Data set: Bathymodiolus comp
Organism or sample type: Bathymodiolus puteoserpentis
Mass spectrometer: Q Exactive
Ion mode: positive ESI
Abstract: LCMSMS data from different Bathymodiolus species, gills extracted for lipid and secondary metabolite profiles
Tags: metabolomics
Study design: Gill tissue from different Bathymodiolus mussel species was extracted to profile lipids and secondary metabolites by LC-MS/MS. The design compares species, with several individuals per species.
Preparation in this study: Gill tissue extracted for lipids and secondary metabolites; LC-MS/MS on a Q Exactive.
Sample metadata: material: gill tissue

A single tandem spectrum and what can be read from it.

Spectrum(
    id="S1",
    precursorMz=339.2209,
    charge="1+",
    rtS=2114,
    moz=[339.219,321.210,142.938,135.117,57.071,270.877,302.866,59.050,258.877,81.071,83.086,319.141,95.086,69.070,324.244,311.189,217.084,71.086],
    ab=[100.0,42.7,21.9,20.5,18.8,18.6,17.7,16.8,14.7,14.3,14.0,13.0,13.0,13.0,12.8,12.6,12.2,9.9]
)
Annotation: Mass differences fit C2H4 to 311.189. Small ions: 135.117 C10H15+, 95.086 C7H11+, 83.086 C6H11+, 81.071 C6H9+, 71.086 C5H11+, 69.070 C5H9+.
